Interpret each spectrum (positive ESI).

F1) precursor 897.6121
MZ 133.0873 | abundance 11 | ann C6H13O3+
MZ 894.6588 | abundance 10
MZ 897.6115 | abundance 999 | ann C44H90NaO16+ (precursor)
Assignment: Ion C44H90NaO16+, likely [M+Na]+ of C44H90O16; structure open. Another ion of the same compound would help confirm this. Observed at 9.2 min.

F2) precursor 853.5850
MZ 133.0876 | abundance 12 | ann C6H13O3+
MZ 177.1111 | abundance 8
MZ 849.6337 | abundance 8
MZ 853.5861 | abundance 999 | ann C42H86NaO15+ (precursor)
Assignment: Ion C42H86NaO15+, likely [M+Na]+ of C42H86O15; structure open. Another ion of the same compound would help confirm this. Observed at 9.2 min.

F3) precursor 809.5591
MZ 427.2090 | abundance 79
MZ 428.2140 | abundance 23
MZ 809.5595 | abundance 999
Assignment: Ion C40H82NaO14+, likely [M+Na]+ of C40H82O14; structure open. Another ion of the same compound would help confirm this. Observed at 9.2 min.

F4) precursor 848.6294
MZ 117.0933 | abundance 145
MZ 133.0861 | abundance 999 | ann C6H13O3+
MZ 177.1117 | abundance 702
MZ 197.2262 | abundance 160 | ann C14H29+
MZ 221.1394 | abundance 155 | ann C10H21O5+
MZ 265.1617 | abundance 147
MZ 285.2780 | abundance 232 | ann C18H37O2+
MZ 329.3048 | abundance 136 | ann C20H41O3+
MZ 831.6059 | abundance 242 | ann C42H87O15+ loss of NH3
MZ 848.6286 | abundance 629 | ann C42H90NO15+ (precursor)
Assignment: Tentatively CCCCCCCCCCCCCCOCCOCCOCCOCCOCCOCCOCCOCCOCCOCCOCCOCCOCCOCCO or a related isomer (C42H86O15, [M+NH4]+). Observed at 9.2 min.
Chance of each structure for C42H86O15 [M+NH4]+: CCCCCCCCCCCCCCOCCOCCOCCOCCOCCOCCOCCOCCOCCOCCOCCOCCOCCOCCO: 0.38; not listed: 0.62

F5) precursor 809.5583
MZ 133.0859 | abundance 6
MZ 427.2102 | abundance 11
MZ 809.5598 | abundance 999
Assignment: The ion is C40H82NaO14+. Another ion of the same compound would help confirm this. Observed at 9.2 min.

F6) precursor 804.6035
MZ 133.0863 | abundance 999 | ann C6H13O3+
MZ 177.1122 | abundance 770
MZ 197.2260 | abundance 202 | ann C14H29+
MZ 221.1377 | abundance 310 | ann C10H21O5+
MZ 241.2518 | abundance 201 | ann C16H33O+
MZ 265.1658 | abundance 212 | ann C12H25O6+
MZ 285.2766 | abundance 281 | ann C18H37O2+
MZ 329.3038 | abundance 222 | ann C20H41O3+
MZ 787.5769 | abundance 362 | ann C40H83O14+ loss of NH3
MZ 804.6045 | abundance 747 | ann C40H86NO14+ (precursor)
Assignment: Tentatively CCCCCCCCCCCCCCOCCOCCOCCOCCOCCOCCOCCOCCOCCOCCOCCOCCOCCO or a related isomer (C40H82O14, [M+NH4]+). Observed at 9.2 min.
Chance of each structure for C40H82O14 [M+NH4]+: CCCCCCCCCCCCCCOCCOCCOCCOCCOCCOCCOCCOCCOCCOCCOCCOCCOCCO: 0.26; not listed: 0.74

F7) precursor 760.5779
MZ 133.0862 | abundance 999 | ann C6H13O3+
MZ 177.1127 | abundance 659
MZ 197.2273 | abundance 235 | ann C14H29+
MZ 221.1370 | abundance 226 | ann C10H21O5+
MZ 241.2526 | abundance 119 | ann C16H33O+
MZ 285.2801 | abundance 199 | ann C18H37O2+
MZ 547.3313 | abundance 145 | ann C24H51O13+
MZ 743.5520 | abundance 325 | ann C38H79O13+ loss of NH3
MZ 744.5518 | abundance 156 | ann C37H78NO13+ loss of CH4
MZ 760.5768 | abundance 357 | ann C38H82NO13+ (precursor)
Assignment: Tentatively CCCCCCCCCCCCCCOCCOCCOCCOCCOCCOCCOCCOCCOCCOCCOCCOCCO or a related isomer (C38H78O13, [M+NH4]+). Likely class: Organooxygen compounds. Observed at 9.3 min.
Chance of each structure for C38H78O13 [M+NH4]+: CCCCCCCCCCCCCCOCCOCCOCCOCCOCCOCCOCCOCCOCCOCCOCCOCCO: 0.38; not listed: 0.62

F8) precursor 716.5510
MZ 133.0859 | abundance 999 | ann C6H13O3+
MZ 177.1112 | abundance 631
MZ 178.1149 | abundance 150
MZ 197.2253 | abundance 138 | ann C14H29+
MZ 221.1384 | abundance 155 | ann C10H21O5+
MZ 285.2790 | abundance 197 | ann C18H37O2+
MZ 329.3039 | abundance 107 | ann C20H41O3+
MZ 699.5240 | abundance 310 | ann C36H75O12+ loss of NH3
MZ 700.5244 | abundance 115
MZ 716.5495 | abundance 314 | ann C36H78NO12+ (precursor)
Assignment: Ion C36H78NO12+, likely [M+NH4]+ of C36H74O12; structure open. Likely class: Organooxygen compounds. Observed at 9.3 min.
Chance of each structure for C36H74O12 [M+NH4]+: CCCCCCCCCCCCCCOCCOCCOCCOCCOCCOCCOCCOCCOCCOCCOCCO: 0.43; not listed: 0.57

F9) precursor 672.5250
MZ 133.0857 | abundance 999 | ann C6H13O3+
MZ 177.1121 | abundance 784
MZ 197.2256 | abundance 161 | ann C14H29+
MZ 221.1387 | abundance 214 | ann C10H21O5+
MZ 285.2779 | abundance 167 | ann C18H37O2+
MZ 329.3041 | abundance 133 | ann C20H41O3+
MZ 459.2783 | abundance 120 | ann C20H43O11+
MZ 655.4961 | abundance 314 | ann C34H71O11+ loss of NH3
MZ 656.4980 | abundance 111
MZ 672.5243 | abundance 294 | ann C34H74NO11+ (precursor)
Assignment: Tentatively CCCCCCCCCCCCCCOCCOCCOCCOCCOCCOCCOCCOCCOCCOCCO or a related isomer (C34H70O11, [M+NH4]+). Observed at 9.4 min.
Chance of each structure for C34H70O11 [M+NH4]+: CCCCCCCCCCCCCCOCCOCCOCCOCCOCCOCCOCCOCCOCCOCCO: 0.52; not listed: 0.48

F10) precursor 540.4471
MZ 133.0856 | abundance 999
MZ 177.1109 | abundance 684
MZ 178.1158 | abundance 90
MZ 197.2260 | abundance 186 | ann C14H29+
MZ 285.2774 | abundance 101 | ann C18H37O2+
MZ 327.2018 | abundance 322 | ann C14H31O8+
MZ 328.2033 | abundance 92
MZ 329.3051 | abundance 138
MZ 523.4196 | abundance 247 | ann C28H59O8+ loss of NH3
MZ 524.4174 | abundance 93 | ann C27H58NO8+ loss of CH4
Assignment: Ion C28H62NO8+, likely [M+NH4]+ of C28H58O8; structure open. A better scan would help confirm this. Observed at 9.4 min.
Chance of each structure for C28H58O8 [M+NH4]+: CCCCCCCCCCCCCCOCCOCCOCCOCCOCCOCCOCCO: 0.35; not listed: 0.65

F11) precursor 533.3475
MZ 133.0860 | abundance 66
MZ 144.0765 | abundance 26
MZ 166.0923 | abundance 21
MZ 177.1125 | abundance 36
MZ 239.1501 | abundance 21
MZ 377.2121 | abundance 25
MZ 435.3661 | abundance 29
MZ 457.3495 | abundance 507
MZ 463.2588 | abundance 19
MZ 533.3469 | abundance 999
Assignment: No annotation. Observed at 9.5 min.

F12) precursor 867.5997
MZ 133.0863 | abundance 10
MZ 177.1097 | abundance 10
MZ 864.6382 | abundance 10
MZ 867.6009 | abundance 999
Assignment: Tentative composition C43H88NaO15+. A better scan would help confirm this. Observed at 9.7 min.

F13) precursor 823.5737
MZ 133.0844 | abundance 10 | ann C6H13O3+
MZ 177.1158 | abundance 7
MZ 823.5742 | abundance 999 | ann C41H84NaO14+ (precursor)
Assignment: Tentative composition C41H84NaO14+. Observed at 9.7 min.
Chance of each structure for C41H84O14 [M+Na]+: CCCCCCCCCCCCCCCOCCOCCOCCOCCOCCOCCOCCOCCOCCOCCOCCOCCOCCO: 0.42; not listed: 0.58

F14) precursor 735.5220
MZ 133.0855 | abundance 21 | ann C6H13O3+
MZ 144.0729 | abundance 8
MZ 166.0900 | abundance 11
MZ 177.1105 | abundance 13
MZ 188.1024 | abundance 10
MZ 221.1365 | abundance 9 | ann C10H21O5+
MZ 615.4381 | abundance 15
MZ 633.4556 | abundance 8
MZ 635.4623 | abundance 9
MZ 735.5229 | abundance 999 | ann C37H76NaO12+ (precursor)
Assignment: Tentative composition C37H76NaO12+. Another ion of the same compound would help confirm this. Observed at 9.7 min.

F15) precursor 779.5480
MZ 133.0862 | abundance 18 | ann C6H13O3+
MZ 177.1114 | abundance 13
MZ 678.4870 | abundance 13
MZ 779.5493 | abundance 999 | ann C39H80NaO13+ (precursor)
Assignment: Tentatively CCCCCCCCCCCCCCCOCCOCCOCCOCCOCCOCCOCCOCCOCCOCCOCCOCCO or a related isomer (C39H80O13, [M+Na]+). Another ion of the same compound would help confirm this. Observed at 9.7 min.

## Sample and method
Organism listed for the study: Homo sapiens
Acquired on: maXis
Preparation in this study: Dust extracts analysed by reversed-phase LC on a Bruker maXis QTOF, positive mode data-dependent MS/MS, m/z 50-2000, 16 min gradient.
Material: child mattress dust
Health: no asthma
Study: Mattress Dust
